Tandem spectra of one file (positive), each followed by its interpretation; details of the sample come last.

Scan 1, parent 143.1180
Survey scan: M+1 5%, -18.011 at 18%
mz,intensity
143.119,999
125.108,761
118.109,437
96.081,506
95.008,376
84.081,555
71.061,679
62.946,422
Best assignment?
Mass differences fit H2O to 125.108. Likely formula C7H14N2O ([M+H]+, ion C7H15N2O+). RT 22.4 min. CE 35.

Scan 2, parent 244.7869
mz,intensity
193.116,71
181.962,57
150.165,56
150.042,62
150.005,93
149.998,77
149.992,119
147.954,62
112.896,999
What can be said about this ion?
Likely inorganic or metal-containing ion. RT 22.5 min. CE 35.

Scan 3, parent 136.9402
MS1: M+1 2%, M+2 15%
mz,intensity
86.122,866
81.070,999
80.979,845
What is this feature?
Likely inorganic or metal-containing ion. This scan alone may not settle the call. RT 22.4 min. CE 35.

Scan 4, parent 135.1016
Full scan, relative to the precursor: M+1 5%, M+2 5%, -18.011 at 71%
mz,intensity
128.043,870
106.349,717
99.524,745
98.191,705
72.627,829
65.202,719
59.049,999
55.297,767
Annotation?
Composition C6H15O3+; not identified further. This scan alone may not settle the call. Some main peaks are unassigned, so the spectrum may be mixed. RT 22.5 min. CE 35.

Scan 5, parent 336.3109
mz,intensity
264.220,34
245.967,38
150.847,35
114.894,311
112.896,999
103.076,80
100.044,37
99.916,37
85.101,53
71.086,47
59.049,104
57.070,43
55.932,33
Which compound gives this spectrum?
Best ion formula, uncertain: C18H42NO4+. Some main peaks are unassigned, so the spectrum may be mixed. The spectrum may be mixed. RT 22.4 min. CE 35.

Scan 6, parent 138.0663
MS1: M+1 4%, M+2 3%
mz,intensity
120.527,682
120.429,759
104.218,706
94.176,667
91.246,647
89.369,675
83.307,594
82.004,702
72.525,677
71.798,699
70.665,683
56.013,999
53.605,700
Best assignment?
Mass differences fit C4H8 to 82.004. Composition C6H8N3O+; not identified further. This scan alone may not settle the call. Some main peaks are unassigned, so the spectrum may be mixed. RT 22.5 min. CE 35.

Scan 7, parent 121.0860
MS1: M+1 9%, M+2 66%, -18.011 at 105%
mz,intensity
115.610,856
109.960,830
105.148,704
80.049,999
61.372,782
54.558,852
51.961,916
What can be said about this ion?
Best ion formula, uncertain: C5H13O3+. Some main peaks are unassigned, so the spectrum may be mixed. RT 22.5 min. CE 35.

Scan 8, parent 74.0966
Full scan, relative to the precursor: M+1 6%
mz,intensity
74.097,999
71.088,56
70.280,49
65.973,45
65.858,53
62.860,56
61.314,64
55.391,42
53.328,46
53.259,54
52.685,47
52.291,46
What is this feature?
Best ion formula, uncertain: C4H12N+. This scan alone may not settle the call. RT 22.5 min. CE 35.

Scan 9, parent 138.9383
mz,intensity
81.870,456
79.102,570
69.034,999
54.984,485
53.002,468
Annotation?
Best ion formula, uncertain: C4HClNaS+. Some main peaks are unassigned, so the spectrum may be mixed. The spectrum may be mixed. RT 22.5 min. CE 35.

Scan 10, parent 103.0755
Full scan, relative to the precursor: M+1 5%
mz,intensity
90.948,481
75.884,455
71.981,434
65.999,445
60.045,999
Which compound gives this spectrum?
Likely formula C5H10O2 ([M+H]+, ion C5H11O2+). Some main peaks are unassigned, so the spectrum may be mixed. RT 22.5 min. CE 35.

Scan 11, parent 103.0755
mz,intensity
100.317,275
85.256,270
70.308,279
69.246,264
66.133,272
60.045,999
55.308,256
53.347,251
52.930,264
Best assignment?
Best ion formula, uncertain: C5H11O2+. Some main peaks are unassigned, so the spectrum may be mixed. RT 22.4 min. CE 35.

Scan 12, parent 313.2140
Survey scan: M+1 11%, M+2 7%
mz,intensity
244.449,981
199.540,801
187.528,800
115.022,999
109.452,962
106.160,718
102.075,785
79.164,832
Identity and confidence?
Composition C16H34KO3+; not identified further. This ion alone may not settle the call. Some main peaks are unassigned, so the spectrum may be mixed. RT 22.5 min. CE 35.

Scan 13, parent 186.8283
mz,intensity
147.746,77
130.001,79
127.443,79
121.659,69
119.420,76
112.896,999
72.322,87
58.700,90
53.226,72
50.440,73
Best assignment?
Likely inorganic or metal-containing ion. This scan alone may not settle the call. RT 22.5 min. CE 35.

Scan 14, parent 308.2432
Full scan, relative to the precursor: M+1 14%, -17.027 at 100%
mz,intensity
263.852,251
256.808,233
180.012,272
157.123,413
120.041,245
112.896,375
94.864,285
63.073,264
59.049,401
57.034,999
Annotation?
Best ion formula, uncertain: C15H34NO5+. RT 22.4 min. CE 35.

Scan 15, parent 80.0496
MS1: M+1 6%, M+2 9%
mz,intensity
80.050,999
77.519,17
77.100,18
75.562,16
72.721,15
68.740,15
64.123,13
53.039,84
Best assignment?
Mass differences fit HCN to 53.039. Composition C5H6N+; not identified further. This scan alone may not settle the call. RT 22.4 min. CE 35.

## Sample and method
Organism: Vibrio cholerae
MS platform: Thermo Fusion Orbitrap
Sample: material: bacterial cells; method: hilic pos; strain: N16961 background; sample source: Bacterial origin; factor: mutanat
Dataset: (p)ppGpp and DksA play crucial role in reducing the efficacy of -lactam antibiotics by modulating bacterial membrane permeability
